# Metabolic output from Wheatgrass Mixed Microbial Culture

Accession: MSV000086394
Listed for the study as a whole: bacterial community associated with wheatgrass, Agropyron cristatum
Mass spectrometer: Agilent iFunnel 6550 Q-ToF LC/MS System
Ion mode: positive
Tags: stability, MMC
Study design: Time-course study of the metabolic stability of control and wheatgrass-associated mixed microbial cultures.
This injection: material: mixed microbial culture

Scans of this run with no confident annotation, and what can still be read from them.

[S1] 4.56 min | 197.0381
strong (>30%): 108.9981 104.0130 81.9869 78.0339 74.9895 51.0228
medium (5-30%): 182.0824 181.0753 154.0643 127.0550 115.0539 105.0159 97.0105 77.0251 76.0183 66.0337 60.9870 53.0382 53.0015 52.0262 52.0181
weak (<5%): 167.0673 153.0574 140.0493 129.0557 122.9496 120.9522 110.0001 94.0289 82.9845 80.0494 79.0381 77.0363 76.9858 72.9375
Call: Ion formula probably C8H9N2O2S+.
Peaks: m/z 108.9981 C5H3NS+• | m/z 97.0105 C5H5S+ (C3H4N2O2 lost) | m/z 81.9869 C4H2S+• | m/z 80.0494 C5H6N+ (C3H3NO2S lost) | m/z 78.0339 C5H4N+ (C3H5NO2S lost) | m/z 74.9895 C2H3OS+ (C6H6N2O lost) | m/z 66.0337 C4H4N+ (C4H5NO2S lost) | m/z 53.0382 C4H5+ (C4H4N2O2S lost) | m/z 53.0015 C3HO+ (C5H8N2OS lost) | m/z 52.0181 C3H2N+ (C5H7NO2S lost) | m/z 51.0228 C4H3+ (C4H6N2O2S lost)

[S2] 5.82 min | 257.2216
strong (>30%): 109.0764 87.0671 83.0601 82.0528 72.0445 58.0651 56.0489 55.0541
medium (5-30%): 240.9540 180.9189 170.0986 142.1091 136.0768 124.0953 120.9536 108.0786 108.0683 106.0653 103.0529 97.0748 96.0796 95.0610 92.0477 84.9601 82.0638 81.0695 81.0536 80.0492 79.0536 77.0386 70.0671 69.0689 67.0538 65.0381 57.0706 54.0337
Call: By mass alone: 83.0601 C4H7N2+, 81.0695 C6H9+, 79.0536 C6H7+, 72.0445 C3H6NO+, 67.0538 C5H7+, 65.0381 C5H5+, 58.0651 C3H8N+, 56.0489 C3H6N+, 55.0541 C4H7+, 54.0337 C3H4N+. Tentative formulas, best first: C14H29N2O2+ 0.29. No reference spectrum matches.

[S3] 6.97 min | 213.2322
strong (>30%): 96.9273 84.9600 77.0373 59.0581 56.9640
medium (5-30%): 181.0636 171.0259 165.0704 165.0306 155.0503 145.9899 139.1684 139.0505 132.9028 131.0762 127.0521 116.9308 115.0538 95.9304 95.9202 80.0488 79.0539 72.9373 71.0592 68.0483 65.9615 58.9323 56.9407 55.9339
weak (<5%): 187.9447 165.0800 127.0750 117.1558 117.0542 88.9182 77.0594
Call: Formula: undetermined. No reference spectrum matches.

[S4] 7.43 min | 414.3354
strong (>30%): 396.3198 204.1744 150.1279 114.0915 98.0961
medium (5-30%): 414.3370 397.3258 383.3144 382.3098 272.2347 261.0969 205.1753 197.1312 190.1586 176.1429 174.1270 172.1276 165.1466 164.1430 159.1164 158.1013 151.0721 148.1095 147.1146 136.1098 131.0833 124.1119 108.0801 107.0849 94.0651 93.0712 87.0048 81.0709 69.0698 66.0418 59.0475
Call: Ion C27H44NO2+, likely [M+H]+ of C27H43NO2; structure open.
Peaks: m/z 414.3370 precursor | m/z 382.3098 C26H40NO+ (CH4O lost) | m/z 204.1744 C14H22N+ | m/z 197.1312 C15H17+ | m/z 190.1586 C13H20N+ | m/z 176.1429 C12H18N+ | m/z 174.1270 C12H16N+ | m/z 164.1430 C11H18N+ | m/z 159.1164 C12H15+ | m/z 150.1279 C10H16N+ | m/z 124.1119 C8H14N+ | m/z 114.0915 C6H12NO+ | m/z 108.0801 C7H10N+ | m/z 107.0849 C8H11+ | m/z 98.0961 C6H12N+ | m/z 94.0651 C6H8N+ | m/z 69.0698 C5H9+
Structure candidates for C27H43NO2 [M+H]+, most likely first: CC1CCC2C(C)C3C(CC4C5CC=C6CC(O)CCC6(C)C5CCC43C)[N+]2([O-])C1 (in silico): 0.10 | Rubijervine, CC1CCC2C(C)C3C(CC4C5CC=C6CC(O)CCC6(C)C5CC(O)C43C)N2C1: 0.06 | something else: 0.84

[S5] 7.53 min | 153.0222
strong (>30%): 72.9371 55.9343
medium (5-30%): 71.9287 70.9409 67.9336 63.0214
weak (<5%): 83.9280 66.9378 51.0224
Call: Reads as inorganic or metal-containing ion.

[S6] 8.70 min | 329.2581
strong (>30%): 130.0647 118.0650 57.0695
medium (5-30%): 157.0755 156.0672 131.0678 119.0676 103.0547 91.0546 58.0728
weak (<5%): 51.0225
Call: Ion formula probably C21H33N2O+.
Peaks: m/z 157.0755 C10H9N2+ (C11H24O lost) | m/z 156.0672 C10H8N2+• | m/z 130.0647 C9H8N+ (C12H25NO lost) | m/z 118.0650 C8H8N+ | m/z 103.0547 C8H7+ | m/z 91.0546 C7H7+ | m/z 57.0695 C4H9+

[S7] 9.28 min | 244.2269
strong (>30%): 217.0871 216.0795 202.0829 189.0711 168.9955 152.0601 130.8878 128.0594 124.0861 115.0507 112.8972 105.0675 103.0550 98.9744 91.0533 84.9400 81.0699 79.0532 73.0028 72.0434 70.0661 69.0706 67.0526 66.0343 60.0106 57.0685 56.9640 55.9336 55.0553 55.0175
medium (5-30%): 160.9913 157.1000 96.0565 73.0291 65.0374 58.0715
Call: Ion formula probably C14H30NO2+. Some main peaks are unassigned, so the spectrum may be mixed.

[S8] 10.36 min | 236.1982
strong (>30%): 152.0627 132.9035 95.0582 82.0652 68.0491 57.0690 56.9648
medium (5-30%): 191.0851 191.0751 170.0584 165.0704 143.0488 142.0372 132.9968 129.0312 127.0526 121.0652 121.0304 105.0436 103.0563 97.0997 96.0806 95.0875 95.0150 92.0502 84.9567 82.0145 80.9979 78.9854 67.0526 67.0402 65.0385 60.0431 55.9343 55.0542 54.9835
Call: Ion formula probably C13H27NNaO+. Another ion of the same compound would help confirm this. Some main peaks are unassigned, so the spectrum may be mixed.

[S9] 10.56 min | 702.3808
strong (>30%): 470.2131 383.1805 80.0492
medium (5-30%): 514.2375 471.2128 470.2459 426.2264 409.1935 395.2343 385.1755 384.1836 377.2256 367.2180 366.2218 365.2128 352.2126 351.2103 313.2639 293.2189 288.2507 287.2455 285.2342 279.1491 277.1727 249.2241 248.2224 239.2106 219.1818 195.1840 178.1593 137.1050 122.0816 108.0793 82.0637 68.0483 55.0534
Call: By mass alone: 122.0816 C4H12NO3+, 80.0492 C5H6N+. Formula: undetermined. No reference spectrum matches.

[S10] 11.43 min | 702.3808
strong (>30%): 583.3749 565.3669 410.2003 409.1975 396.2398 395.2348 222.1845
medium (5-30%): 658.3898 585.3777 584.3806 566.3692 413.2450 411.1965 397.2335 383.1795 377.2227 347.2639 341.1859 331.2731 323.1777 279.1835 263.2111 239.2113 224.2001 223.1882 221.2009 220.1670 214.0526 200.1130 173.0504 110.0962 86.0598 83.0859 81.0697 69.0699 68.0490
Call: Neutral losses: CO2 to 658.3898. By mass alone: 110.0962 C7H12N+, 86.0598 C4H8NO+, 83.0859 C6H11+, 81.0697 C6H9+, 69.0699 C5H9+, 68.0490 C4H6N+. Formula: undetermined. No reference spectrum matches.

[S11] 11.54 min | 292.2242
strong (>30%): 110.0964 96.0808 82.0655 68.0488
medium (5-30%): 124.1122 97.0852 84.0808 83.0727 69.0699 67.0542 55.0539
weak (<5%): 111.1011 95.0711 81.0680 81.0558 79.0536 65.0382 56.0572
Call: Ion formula probably C16H31NNaO2+. Another ion of the same compound would help confirm this.
Peaks: m/z 124.1122 C8H14N+ (C8H17NaO2 lost) | m/z 110.0964 C7H12N+ (C9H19NaO2 lost) | m/z 96.0808 C6H10N+ (C10H21NaO2 lost) | m/z 84.0808 C5H10N+ | m/z 82.0655 C5H8N+ | m/z 69.0699 C5H9+ | m/z 68.0488 C4H6N+ | m/z 67.0542 C5H7+ | m/z 55.0539 C4H7+

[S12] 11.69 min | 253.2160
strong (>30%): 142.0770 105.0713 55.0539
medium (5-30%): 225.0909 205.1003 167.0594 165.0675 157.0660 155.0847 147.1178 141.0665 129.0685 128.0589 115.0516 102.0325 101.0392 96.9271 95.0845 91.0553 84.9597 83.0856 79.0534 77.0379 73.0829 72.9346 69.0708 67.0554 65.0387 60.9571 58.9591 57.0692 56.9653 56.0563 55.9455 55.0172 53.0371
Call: Ion formula probably C16H29O2+.

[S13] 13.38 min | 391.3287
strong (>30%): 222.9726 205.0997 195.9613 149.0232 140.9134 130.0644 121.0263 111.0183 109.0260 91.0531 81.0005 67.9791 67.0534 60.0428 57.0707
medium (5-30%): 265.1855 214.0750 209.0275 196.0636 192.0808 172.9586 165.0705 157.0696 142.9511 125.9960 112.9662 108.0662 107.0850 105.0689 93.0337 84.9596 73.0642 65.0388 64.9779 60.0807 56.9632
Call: By mass alone: 130.0644 C9H8N+, 111.0183 C4H3N2O2+, 107.0850 C8H11+, 105.0689 C8H9+, 93.0337 C6H5O+, 67.0534 C5H7+, 65.0388 C5H5+, 60.0807 C3H10N+. Often a marker: 130.0644 (indole methylene); isomers are possible. Formula: undetermined. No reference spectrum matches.

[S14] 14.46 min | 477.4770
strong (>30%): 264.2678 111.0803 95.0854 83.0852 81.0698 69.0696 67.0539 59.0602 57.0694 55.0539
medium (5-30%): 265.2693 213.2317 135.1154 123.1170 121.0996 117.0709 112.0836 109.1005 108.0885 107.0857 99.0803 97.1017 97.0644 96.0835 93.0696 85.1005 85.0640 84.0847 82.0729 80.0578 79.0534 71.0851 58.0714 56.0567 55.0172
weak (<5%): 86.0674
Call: Tentative formulas, best first: C31H61N2O+ 0.60. Top candidate: [M+H]+ of C31H60N2O. Under C31H61N2O+: fragment formulas: 264.2678 C18H34N+, 213.2317 C13H29N2+, 123.1170 C9H15+, 111.0803 C7H11O+, 109.1005 C8H13+, 107.0857 C8H11+, 99.0803 C6H11O+, 97.1017 C7H13+, 97.0644 C6H9O+, 95.0854 C7H11+, 93.0696 C7H9+, 85.1005 C6H13+, 85.0640 C5H9O+, 83.0852 C6H11+, 81.0698 C6H9+, 79.0534 C6H7+, 71.0851 C5H11+, 69.0696 C5H9+, 67.0539 C5H7+, 59.0602 C2H7N2+, 57.0694 C4H9+, 55.0539 C4H7+, 55.0172 C3H3O+. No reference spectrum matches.

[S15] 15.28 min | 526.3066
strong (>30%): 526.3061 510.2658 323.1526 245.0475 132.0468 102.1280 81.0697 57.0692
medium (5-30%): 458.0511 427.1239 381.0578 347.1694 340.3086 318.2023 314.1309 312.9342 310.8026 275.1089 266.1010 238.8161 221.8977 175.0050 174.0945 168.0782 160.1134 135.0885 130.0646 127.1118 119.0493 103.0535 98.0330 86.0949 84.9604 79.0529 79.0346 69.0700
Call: By mass alone: 130.0646 C9H8N+, 127.1118 C8H15O+, 103.0535 C8H7+, 102.1280 C6H16N+, 81.0697 C6H9+, 69.0700 C5H9+, 57.0692 C4H9+. Often a marker: 130.0646 (indole methylene); isomers are possible. Formula: undetermined. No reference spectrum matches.
